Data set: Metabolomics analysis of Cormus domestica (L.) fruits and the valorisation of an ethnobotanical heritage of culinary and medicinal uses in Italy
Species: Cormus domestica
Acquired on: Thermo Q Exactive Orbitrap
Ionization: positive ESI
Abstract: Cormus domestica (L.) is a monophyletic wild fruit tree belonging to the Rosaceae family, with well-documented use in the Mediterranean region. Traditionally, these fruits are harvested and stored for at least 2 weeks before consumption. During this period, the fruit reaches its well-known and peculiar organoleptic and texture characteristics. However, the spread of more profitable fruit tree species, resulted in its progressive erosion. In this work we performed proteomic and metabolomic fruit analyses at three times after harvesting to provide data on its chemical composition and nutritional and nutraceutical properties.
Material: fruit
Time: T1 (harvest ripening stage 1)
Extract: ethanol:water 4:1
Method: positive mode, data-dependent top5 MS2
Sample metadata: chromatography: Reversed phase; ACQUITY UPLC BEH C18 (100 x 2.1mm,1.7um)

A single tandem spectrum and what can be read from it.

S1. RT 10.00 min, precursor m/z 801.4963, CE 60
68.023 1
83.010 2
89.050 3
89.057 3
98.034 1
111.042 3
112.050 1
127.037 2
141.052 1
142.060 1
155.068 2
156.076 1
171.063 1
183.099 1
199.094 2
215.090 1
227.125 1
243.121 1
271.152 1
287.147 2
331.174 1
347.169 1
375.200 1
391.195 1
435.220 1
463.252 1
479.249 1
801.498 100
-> C40H74NaO14+; most likely C40H74O14 as [M+Na]+. No structure assigned.
Candidates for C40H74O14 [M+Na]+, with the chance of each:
  41% Triton X-100.13, CC(C)(C)CC(C)(C)c1ccc(OCCOCCOCCOCCOCCOCCOCCOCCOCCOCCOCCOCCOCCO)cc1
  14% CCCCCCCCc1ccc(OCCOCCOCCOCCOCCOCCOCCOCCOCCOCCOCCOCCOCCO)cc1
  45% other
Peak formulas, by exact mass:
  83.010: C2H4NaO2+
  111.042: C4H8NaO2+
  127.037: C4H8NaO3+
  141.052: C5H10NaO3+
  155.068: C6H12NaO3+
  171.063: C6H12NaO4+
  183.099: C8H16NaO3+
  199.094: C8H16NaO4+
  215.090: C8H16NaO5+
  227.125: C10H20NaO4+
  243.121: C10H20NaO5+
  271.152: C12H24NaO5+
  287.147: C12H24NaO6+
  331.174: C14H28NaO7+
  347.169: C14H28NaO8+
  375.200: C16H32NaO8+
  391.195: C16H32NaO9+
  435.220: C18H36NaO10+
  463.252: C20H40NaO10+
  479.249: C22H39O11+
  801.498: C40H74NaO14+ precursor
